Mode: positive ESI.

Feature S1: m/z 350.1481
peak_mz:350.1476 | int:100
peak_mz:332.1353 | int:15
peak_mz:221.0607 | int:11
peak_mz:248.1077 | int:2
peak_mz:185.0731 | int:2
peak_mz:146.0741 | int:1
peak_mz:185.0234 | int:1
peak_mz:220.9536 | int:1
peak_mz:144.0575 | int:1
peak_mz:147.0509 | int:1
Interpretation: Best ion formula, uncertain: C18H21N3NaO3+. It comes off at 128 s.
Assigned peaks: m/z 221.0607 C15H9O2+; m/z 248.1077 C17H14NO+; m/z 332.1353 C18H19N3NaO2+ loss of H2O; m/z 350.1476 C18H21N3NaO3+ precursor

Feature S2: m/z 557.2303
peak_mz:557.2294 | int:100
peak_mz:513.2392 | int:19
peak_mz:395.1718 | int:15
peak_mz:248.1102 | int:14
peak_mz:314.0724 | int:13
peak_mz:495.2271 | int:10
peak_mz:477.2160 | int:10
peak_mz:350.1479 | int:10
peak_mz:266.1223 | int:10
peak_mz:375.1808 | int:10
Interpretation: Precursor loses CO2 to 513.2392. No formula scored well. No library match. It comes off at 49 s.

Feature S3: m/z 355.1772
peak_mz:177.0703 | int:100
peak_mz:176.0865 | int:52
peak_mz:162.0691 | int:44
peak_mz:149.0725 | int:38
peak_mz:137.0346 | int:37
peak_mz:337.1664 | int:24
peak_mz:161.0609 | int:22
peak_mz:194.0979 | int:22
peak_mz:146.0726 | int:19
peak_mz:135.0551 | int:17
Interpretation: Precursor loses H2O to 337.1664. No formula scored well. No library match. It comes off at 40 s.

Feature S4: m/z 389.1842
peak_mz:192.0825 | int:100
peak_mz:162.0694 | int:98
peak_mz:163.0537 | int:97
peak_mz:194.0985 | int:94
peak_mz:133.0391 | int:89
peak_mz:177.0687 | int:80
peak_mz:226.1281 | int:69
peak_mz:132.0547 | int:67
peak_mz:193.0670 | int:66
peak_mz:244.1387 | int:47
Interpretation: By mass alone: 132.0547 C7H6N3+. No formula scored well. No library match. It comes off at 30 s.

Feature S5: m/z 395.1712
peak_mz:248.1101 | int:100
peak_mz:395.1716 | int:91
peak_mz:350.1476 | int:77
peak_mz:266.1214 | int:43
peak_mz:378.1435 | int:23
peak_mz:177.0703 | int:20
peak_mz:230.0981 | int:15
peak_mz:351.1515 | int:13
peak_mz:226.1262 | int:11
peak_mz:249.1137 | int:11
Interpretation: Precursor loses NH3 to 378.1435, CH3NO to 350.1476. No formula scored well. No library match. It comes off at 42 s.

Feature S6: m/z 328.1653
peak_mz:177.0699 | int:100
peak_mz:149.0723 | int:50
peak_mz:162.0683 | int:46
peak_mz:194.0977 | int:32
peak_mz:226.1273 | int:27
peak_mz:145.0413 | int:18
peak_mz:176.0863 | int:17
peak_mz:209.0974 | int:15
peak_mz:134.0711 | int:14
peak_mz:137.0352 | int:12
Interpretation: By mass alone: 134.0711 C7H8N3+. No formula scored well. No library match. It comes off at 128 s.

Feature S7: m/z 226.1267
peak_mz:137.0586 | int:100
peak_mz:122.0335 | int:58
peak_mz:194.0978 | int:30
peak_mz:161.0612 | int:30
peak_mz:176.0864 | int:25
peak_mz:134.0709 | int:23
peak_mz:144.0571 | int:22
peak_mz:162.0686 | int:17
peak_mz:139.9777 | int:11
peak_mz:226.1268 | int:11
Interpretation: No formula scored well. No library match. It comes off at 41 s.

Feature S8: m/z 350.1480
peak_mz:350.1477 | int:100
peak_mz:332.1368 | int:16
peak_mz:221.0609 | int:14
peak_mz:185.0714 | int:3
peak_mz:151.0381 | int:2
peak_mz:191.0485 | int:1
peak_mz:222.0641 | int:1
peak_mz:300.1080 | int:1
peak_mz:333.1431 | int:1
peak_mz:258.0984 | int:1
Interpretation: Best ion formula, uncertain: C18H21N3NaO3+. It comes off at 129 s.
Assigned peaks: m/z 151.0381 C8H7O3+; m/z 185.0714 C11H9N2O+; m/z 221.0609 C15H9O2+; m/z 332.1368 C18H19N3NaO2+ loss of H2O; m/z 350.1477 C18H21N3NaO3+ precursor

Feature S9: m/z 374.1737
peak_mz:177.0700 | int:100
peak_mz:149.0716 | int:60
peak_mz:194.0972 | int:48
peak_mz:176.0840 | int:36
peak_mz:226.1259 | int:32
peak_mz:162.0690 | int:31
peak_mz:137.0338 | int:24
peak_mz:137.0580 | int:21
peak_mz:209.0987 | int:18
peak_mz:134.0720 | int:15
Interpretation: No formula scored well. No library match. It comes off at 94 s.

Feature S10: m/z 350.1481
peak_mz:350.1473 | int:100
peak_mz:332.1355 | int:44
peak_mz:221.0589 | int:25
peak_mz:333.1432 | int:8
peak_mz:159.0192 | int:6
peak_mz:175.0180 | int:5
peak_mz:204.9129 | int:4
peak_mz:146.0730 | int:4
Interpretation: Best ion formula, uncertain: C18H21N3NaO3+. It comes off at 115 s.
Assigned peaks: m/z 221.0589 C15H9O2+; m/z 332.1355 C18H19N3NaO2+ loss of H2O; m/z 333.1432 C18H20N3NaO2+•; m/z 350.1473 C18H21N3NaO3+ precursor

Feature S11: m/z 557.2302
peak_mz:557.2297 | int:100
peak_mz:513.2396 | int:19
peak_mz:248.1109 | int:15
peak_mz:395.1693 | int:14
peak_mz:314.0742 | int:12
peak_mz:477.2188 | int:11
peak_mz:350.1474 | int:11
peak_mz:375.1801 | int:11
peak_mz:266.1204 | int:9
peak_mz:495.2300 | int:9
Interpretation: Precursor loses CO2 to 513.2396. No formula scored well. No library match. It comes off at 52 s.

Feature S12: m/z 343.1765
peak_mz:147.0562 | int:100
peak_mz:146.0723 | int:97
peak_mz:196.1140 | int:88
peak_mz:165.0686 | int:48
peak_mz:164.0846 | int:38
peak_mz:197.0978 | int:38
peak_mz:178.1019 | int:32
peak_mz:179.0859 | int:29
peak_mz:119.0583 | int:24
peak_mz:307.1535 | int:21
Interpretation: Precursor loses 2 H2O to 307.1535. No formula scored well. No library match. It comes off at 32 s.

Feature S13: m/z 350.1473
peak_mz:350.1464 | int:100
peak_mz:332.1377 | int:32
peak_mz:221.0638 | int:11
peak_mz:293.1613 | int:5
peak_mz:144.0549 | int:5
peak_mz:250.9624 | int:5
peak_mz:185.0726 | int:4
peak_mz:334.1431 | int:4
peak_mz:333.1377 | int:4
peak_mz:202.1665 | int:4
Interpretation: By mass alone: 144.0549 C8H6N3+. Ranked ion formulas (unconfirmed): C13H25N3O6P+ 0.12. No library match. It comes off at 117 s.

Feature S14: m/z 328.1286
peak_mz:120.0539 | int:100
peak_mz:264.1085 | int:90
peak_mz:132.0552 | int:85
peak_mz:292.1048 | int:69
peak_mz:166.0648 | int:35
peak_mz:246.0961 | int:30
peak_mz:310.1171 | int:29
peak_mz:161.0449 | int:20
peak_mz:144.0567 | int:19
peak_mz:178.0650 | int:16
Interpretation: Precursor loses H2O to 310.1171. By mass alone: 132.0552 C7H6N3+. No formula scored well. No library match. It comes off at 34 s.

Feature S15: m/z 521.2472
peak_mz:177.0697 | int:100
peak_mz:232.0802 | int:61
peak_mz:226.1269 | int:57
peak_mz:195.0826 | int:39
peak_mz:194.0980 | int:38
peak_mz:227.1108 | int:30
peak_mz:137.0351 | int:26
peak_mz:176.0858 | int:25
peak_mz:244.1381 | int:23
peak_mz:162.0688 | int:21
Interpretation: No formula scored well. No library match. It comes off at 172 s.

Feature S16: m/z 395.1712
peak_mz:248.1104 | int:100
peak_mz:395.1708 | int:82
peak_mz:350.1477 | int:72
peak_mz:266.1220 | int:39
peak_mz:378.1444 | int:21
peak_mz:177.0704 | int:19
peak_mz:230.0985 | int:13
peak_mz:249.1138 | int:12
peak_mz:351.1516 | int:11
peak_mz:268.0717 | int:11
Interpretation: Precursor loses NH3 to 378.1444, CH3NO to 350.1477. Ranked ion formulas (unconfirmed): C14H28N4O7P+ 0.08. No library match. It comes off at 43 s.

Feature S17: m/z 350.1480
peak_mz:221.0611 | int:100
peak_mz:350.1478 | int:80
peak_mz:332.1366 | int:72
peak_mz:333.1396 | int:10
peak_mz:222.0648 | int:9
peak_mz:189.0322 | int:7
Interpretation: Best ion formula, uncertain: C18H21N3NaO3+. It comes off at 146 s.

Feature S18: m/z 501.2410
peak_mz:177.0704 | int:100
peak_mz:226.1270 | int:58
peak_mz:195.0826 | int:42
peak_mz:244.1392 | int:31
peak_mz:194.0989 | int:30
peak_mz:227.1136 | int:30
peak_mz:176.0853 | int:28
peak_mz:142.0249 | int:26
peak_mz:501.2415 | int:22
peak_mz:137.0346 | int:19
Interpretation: No formula scored well. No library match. It comes off at 112 s.

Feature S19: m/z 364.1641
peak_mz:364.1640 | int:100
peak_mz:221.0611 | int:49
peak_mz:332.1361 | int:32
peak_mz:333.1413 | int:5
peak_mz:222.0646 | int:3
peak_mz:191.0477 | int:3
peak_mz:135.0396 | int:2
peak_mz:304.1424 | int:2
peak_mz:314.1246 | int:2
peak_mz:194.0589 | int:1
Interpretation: Likely formula C19H23N3O3 ([M+Na]+, ion C19H23N3NaO3+). It comes off at 168 s.

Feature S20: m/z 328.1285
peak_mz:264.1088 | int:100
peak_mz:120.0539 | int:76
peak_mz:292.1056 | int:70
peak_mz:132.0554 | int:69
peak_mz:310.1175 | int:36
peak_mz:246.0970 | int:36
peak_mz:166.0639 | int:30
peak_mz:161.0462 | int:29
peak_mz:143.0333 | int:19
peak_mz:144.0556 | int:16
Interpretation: Precursor loses H2O to 310.1175, 2 H2O to 292.1056. By mass alone: 132.0554 C7H6N3+. No formula scored well. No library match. It comes off at 36 s.

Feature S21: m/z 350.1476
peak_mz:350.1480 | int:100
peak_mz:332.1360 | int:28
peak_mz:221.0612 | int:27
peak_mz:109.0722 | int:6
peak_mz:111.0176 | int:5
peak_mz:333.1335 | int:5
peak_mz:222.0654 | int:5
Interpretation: Precursor loses H2O to 332.1360. Ranked ion formulas (unconfirmed): C13H25N3O6P+ 0.30. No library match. It comes off at 113 s.

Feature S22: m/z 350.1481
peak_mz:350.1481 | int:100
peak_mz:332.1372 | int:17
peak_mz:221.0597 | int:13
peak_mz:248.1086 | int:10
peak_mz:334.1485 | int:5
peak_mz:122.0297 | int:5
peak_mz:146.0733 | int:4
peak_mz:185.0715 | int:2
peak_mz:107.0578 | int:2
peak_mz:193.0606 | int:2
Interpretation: Best ion formula, uncertain: C18H21N3NaO3+. It comes off at 124 s.
Assigned peaks: m/z 107.0578 C4H8N2Na+; m/z 146.0733 C10H10O+•; m/z 185.0715 C11H9N2O+; m/z 193.0606 C9H9N2O3+; m/z 221.0597 C15H9O2+; m/z 332.1372 C18H19N3NaO2+ loss of H2O; m/z 350.1481 C18H21N3NaO3+ precursor

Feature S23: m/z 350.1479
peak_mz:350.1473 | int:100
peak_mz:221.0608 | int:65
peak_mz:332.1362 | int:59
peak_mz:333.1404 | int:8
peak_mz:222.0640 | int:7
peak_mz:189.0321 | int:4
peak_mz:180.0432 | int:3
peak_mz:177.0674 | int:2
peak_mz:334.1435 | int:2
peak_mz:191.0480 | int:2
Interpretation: Best ion formula, uncertain: C18H21N3NaO3+. It comes off at 141 s.
Assigned peaks: m/z 221.0608 C15H9O2+; m/z 332.1362 C18H19N3NaO2+ loss of H2O; m/z 350.1473 C18H21N3NaO3+ precursor

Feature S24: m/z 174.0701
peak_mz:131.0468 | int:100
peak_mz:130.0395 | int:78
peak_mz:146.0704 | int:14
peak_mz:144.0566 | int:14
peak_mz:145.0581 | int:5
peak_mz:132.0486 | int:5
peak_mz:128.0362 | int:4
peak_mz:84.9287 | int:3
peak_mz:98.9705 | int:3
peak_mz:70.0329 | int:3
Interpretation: No formula scored well. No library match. It comes off at 147 s.

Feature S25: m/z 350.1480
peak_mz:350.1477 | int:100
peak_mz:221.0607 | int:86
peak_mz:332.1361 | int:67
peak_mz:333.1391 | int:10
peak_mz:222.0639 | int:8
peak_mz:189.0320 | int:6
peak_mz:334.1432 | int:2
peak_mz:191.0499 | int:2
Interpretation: Best ion formula, uncertain: C18H21N3NaO3+. It comes off at 142 s.
Assigned peaks: m/z 221.0607 C15H9O2+; m/z 332.1361 C18H19N3NaO2+ loss of H2O; m/z 350.1477 C18H21N3NaO3+ precursor

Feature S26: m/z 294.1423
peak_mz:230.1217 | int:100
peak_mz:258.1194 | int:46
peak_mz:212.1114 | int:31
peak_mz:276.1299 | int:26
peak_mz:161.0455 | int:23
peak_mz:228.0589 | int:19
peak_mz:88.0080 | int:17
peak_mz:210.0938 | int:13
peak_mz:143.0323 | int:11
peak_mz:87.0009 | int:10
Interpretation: Precursor loses H2O to 276.1299, 2 H2O to 258.1194. No formula scored well. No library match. It comes off at 29 s.

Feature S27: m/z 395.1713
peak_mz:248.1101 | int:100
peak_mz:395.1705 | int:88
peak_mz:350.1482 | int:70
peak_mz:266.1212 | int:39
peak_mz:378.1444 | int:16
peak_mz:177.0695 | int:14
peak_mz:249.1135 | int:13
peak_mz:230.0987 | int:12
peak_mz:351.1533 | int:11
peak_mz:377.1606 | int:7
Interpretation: Precursor loses NH3 to 378.1444, CH3NO to 350.1482. No formula scored well. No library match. It comes off at 46 s.

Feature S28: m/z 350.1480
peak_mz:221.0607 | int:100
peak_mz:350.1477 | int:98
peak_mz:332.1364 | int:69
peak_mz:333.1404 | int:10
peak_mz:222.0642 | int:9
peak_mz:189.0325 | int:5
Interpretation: Best ion formula, uncertain: C18H21N3NaO3+. It comes off at 144 s.
Assigned peaks: m/z 221.0607 C15H9O2+; m/z 332.1364 C18H19N3NaO2+ loss of H2O; m/z 350.1477 C18H21N3NaO3+ precursor

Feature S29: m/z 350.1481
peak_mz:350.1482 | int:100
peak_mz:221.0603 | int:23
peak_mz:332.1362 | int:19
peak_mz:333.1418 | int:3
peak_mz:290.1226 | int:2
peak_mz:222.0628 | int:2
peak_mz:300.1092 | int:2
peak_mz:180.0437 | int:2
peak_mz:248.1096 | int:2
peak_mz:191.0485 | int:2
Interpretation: Best ion formula, uncertain: C18H21N3NaO3+. It comes off at 133 s.
Assigned peaks: m/z 221.0603 C15H9O2+; m/z 332.1362 C18H19N3NaO2+ loss of H2O; m/z 350.1482 C18H21N3NaO3+ precursor

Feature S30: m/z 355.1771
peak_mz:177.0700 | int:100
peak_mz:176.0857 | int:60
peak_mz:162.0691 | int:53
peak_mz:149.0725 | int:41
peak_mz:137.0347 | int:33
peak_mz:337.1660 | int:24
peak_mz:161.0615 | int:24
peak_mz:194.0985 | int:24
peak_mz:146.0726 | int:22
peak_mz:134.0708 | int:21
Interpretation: Precursor loses H2O to 337.1660. By mass alone: 134.0708 C7H8N3+. No formula scored well. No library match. It comes off at 41 s.

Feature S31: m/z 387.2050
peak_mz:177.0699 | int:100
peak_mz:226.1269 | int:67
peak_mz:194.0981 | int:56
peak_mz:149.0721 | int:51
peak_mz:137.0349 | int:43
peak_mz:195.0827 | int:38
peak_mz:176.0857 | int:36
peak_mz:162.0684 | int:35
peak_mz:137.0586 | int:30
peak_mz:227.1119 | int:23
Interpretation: No formula scored well. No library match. It comes off at 80 s.

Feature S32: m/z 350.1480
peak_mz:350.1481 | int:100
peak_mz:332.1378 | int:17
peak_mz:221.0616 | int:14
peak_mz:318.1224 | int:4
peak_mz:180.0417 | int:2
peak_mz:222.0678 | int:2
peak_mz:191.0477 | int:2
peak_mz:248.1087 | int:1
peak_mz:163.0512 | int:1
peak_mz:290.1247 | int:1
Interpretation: Best ion formula, uncertain: C18H21N3NaO3+. It comes off at 131 s.
Assigned peaks: m/z 180.0417 C10H7NNaO+; m/z 318.1224 C17H17N3NaO2+ loss of CH4O; m/z 332.1378 C18H19N3NaO2+ loss of H2O; m/z 350.1481 C18H21N3NaO3+ precursor

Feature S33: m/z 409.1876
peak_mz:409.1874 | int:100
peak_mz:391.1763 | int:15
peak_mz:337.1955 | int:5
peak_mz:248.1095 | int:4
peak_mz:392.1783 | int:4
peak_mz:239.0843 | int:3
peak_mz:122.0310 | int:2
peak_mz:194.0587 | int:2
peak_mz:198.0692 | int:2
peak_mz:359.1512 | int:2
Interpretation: Precursor loses H2O to 391.1763. Ranked ion formulas (unconfirmed): C20H27F2N4OS+ 0.11. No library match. It comes off at 82 s.

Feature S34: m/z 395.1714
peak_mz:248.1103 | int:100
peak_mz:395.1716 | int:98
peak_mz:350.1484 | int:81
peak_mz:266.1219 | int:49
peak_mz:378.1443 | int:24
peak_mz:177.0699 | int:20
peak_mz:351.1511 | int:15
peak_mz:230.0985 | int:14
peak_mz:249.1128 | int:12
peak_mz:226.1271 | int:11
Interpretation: Precursor loses NH3 to 378.1443, CH3NO to 350.1484. No formula scored well. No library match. It comes off at 40 s.

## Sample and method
Organism or sample type: Tricholoma dulciolens
Acquired on: impact HD
Extract: methanol
Material: mushroom fruiting body tissue
Setting: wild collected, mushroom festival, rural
Title: Mount Pisgah Mushrooms 2019 Samples
MassIVE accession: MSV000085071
